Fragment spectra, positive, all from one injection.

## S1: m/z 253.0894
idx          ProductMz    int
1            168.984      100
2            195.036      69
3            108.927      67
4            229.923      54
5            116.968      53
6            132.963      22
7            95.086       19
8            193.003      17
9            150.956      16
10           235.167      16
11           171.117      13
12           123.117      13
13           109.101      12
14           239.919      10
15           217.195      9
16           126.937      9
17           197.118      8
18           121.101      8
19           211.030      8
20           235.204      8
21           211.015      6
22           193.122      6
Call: Low-mass fragments fit 171.117 C13H15+, 123.117 C9H15+, 121.101 C9H13+, 109.101 C8H13+, 95.086 C7H11+. tR 1547 s.

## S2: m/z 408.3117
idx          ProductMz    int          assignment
1            136.043      100
2            109.101      48           C8H13+
3            149.132      47           C11H17+
4            95.086       41           C7H11+
5            121.101      33           C9H13+
6            123.117      32           C9H15+
7            135.117      28           C10H15+
8            107.086      23           C8H11+
9            137.132      19           C10H17+
10           163.148      16           C12H19+
11           93.070       12           C7H9+
12           119.016      11
13           147.117      10           C11H15+
14           161.132      10           C12H17+
15           177.164      9            C13H21+
16           111.117      7            C8H15+
17           189.164      7            C14H21+
18           191.178      7
19           119.085      7            C9H11+
20           273.258      6            C20H33+
21           205.195      6            C15H25+
22           105.070      6            C8H9+
Call: Ion formula probably C24H42NO4+. A better scan would help confirm this. Confidence 0.79. tR 1558 s.

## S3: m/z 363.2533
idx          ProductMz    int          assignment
1            149.023      100          C8H5O3+
2            251.125      13
3            109.101      6            C8H13+
4            95.086       5            C7H11+
5            251.048      4
6            139.000      4
7            313.292      3
8            123.118      3
9            345.319      3
10           119.085      3
11           322.854      3
12           133.086      2
13           252.272      2
14           120.089      2
15           256.120      2
16           244.002      2
17           211.155      2
18           296.249      2
19           116.056      2
Call: [M+H]+ of C22H34O4; a weak lead is Diheptyl phthalate, CCCCCCCOC(=O)c1ccccc1C(=O)OCCCCCCC or something close to it. Class: Benzene and substituted derivatives. A better scan would help confirm this. Confidence 0.67. tR 1562 s.
Candidates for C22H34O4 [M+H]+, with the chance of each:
- 0.24 Diheptyl phthalate, CCCCCCCOC(=O)c1ccccc1C(=O)OCCCCCCC
- 0.06 Diisoheptyl phthalate, CC(C)CCCCOC(=O)c1ccccc1C(=O)OCCCCC(C)C
- 0.03 CCCCCCOC(=O)c1ccccc1C(=O)OC(C)CCCC(C)C
- 0.67 none of these

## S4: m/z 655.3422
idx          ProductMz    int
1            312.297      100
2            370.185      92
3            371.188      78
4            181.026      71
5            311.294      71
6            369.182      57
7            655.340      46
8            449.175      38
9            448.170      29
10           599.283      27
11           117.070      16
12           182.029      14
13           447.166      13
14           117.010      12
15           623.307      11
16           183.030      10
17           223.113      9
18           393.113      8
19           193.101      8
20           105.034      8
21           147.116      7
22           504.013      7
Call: Low-mass fragments fit 147.116 C11H15+, 117.070 C9H9+. tR 1580 s.

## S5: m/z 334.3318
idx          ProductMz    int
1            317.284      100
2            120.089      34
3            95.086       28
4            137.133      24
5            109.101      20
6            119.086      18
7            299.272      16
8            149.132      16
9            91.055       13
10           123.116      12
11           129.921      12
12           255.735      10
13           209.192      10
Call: Ion formula probably C19H44NO3+. A better scan would help confirm this. tR 1593 s.

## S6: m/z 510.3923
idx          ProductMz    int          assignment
1            104.107      100          C5H14NO+
2            510.390      43           precursor
3            184.073      17           C5H15NO4P+
4            125.000      3
Call: Probably LPC O-18:0, C26H56NO6P, as [M+H]+. Confidence 0.75. tR 1605 s.

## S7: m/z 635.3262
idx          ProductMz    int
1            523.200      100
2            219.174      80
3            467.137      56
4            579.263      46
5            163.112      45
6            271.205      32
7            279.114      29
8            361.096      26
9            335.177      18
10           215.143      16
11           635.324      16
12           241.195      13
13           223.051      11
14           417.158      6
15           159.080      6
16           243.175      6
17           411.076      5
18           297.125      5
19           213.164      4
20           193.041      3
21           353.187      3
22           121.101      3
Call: Ranked ion formulas (unconfirmed): C34H53O7P2+, score 0.22. Mass differences fit C4H8 to 579.263. Low-mass fragments fit 163.112 C11H15O+. tR 1609 s.

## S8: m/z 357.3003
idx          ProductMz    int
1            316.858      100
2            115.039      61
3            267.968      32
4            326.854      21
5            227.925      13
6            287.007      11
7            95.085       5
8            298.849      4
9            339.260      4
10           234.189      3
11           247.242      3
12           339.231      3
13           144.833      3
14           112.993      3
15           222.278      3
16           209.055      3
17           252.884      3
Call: Ion formula probably C21H41O4+. Some main peaks are unassigned, so the spectrum may be mixed. tR 1614 s.

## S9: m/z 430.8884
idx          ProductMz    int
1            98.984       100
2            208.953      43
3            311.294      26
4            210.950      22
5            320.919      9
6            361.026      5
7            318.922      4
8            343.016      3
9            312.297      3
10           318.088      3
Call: Likely inorganic or metal-containing ion. Confidence 0.80. tR 1621 s.

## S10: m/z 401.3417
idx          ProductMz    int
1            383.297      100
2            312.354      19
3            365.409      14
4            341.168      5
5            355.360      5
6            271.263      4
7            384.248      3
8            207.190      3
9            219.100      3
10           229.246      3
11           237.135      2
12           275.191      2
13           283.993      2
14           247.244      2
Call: Composition C27H45O2+; not identified further. A better scan would help confirm this. Some main peaks are unassigned, so the spectrum may be mixed. tR 1626 s.

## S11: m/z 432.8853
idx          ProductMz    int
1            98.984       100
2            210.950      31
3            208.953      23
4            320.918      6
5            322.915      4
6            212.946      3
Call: Likely inorganic or metal-containing ion. Confidence 0.80. tR 1627 s.

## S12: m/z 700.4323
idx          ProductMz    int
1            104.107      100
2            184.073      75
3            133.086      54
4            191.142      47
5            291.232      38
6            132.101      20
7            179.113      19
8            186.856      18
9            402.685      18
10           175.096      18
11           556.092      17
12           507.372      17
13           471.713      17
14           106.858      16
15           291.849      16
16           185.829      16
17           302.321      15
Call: Low-mass fragments fit 133.086 C6H13O3+, 104.107 C5H14NO+. tR 1649 s.

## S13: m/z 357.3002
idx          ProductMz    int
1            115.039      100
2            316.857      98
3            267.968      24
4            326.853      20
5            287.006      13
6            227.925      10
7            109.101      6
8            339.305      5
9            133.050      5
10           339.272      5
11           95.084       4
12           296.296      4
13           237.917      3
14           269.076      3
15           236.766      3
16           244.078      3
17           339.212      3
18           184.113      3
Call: Ion formula probably C21H41O4+. tR 1675 s.

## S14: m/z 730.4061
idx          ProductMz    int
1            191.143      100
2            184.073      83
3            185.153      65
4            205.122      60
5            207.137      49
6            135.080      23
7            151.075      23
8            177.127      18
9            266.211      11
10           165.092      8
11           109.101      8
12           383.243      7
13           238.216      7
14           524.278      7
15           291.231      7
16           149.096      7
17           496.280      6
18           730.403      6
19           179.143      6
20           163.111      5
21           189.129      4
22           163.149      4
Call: Low-mass fragments fit 165.092 C10H13O2+, 149.096 C10H13O+, 135.080 C9H11O+, 109.101 C8H13+. tR 1679 s.

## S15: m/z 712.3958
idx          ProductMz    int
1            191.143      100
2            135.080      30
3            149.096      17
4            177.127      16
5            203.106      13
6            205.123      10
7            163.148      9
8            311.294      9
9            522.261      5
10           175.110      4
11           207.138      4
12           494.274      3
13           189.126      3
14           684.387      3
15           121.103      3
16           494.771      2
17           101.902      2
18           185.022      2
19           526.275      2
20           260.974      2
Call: Low-mass fragments fit 163.148 C12H19+, 149.096 C10H13O+, 135.080 C9H11O+. tR 1681 s.

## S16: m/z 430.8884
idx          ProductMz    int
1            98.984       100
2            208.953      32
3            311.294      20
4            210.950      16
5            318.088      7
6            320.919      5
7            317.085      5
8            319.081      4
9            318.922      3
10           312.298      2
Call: Likely inorganic or metal-containing ion. Confidence 0.80. tR 1683 s.

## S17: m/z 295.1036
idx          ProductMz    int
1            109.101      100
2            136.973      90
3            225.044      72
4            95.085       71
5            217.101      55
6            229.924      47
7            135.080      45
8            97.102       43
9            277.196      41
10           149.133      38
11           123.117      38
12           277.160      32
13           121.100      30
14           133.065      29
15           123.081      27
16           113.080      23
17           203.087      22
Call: Low-mass fragments fit 109.101 C8H13+, 95.085 C7H11+. tR 1690 s.

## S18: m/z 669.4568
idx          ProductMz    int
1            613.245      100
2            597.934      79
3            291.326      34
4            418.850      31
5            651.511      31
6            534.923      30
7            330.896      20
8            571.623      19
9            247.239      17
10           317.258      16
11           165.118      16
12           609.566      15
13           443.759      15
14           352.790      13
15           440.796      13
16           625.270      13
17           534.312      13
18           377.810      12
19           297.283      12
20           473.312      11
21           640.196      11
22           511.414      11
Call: Ion formula probably C37H65O10+. A better scan would help confirm this. Some main peaks are unassigned, so the spectrum may be mixed. tR 1692 s.

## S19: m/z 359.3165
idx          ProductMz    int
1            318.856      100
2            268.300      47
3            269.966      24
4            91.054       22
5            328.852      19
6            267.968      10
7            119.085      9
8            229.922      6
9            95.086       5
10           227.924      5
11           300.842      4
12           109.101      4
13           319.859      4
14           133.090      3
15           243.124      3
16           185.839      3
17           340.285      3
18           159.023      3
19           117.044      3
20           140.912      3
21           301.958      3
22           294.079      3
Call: Ion formula probably C21H43O4+. A better scan would help confirm this. tR 1694 s.

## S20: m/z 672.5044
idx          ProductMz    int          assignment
1            227.127      100          C12H19O4+
2            399.237      76           C21H35O7+
3            467.372      52           C28H51O5+
4            483.367      45           C28H51O6+
5            171.101      33           C9H15O3+
6            637.467      29           C37H65O8+ (loss of H2O + NH3)
7            184.072      25           C9H12O4+•
8            109.101      24           C8H13+
9            125.096      23           C8H13O+
10           381.227      22
11           189.112      16           C9H17O4+
12           133.086      16
13           155.107      13           C9H15O2+
14           239.235      10
15           95.086       7            C7H11+
16           672.505      6            precursor
17           489.332      5
18           133.912      5
19           191.172      4
20           97.870       4
21           336.156      4
22           97.100       4            C7H13+
Call: Ion formula probably C37H70NO9+. tR 1705 s.

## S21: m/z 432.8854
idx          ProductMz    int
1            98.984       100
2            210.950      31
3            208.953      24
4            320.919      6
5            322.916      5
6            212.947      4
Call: Likely inorganic or metal-containing ion. Confidence 0.80. tR 1713 s.

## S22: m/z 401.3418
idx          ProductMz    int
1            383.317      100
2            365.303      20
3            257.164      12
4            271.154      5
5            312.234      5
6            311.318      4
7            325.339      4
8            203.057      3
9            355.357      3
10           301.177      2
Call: Composition C27H45O2+; not identified further. A better scan would help confirm this. Some main peaks are unassigned, so the spectrum may be mixed. tR 1719 s.

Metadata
Organism: Homo sapiens
MS platform: LTQ Orbitrap Velos
Strain: Calu-3
Method: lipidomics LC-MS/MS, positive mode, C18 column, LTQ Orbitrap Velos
Material: cultured lung cells, lipid extract
Time: 0 h
Extract: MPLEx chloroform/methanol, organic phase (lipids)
Treatment: pandemic H1N1 influenza virus (Cal04)
Title: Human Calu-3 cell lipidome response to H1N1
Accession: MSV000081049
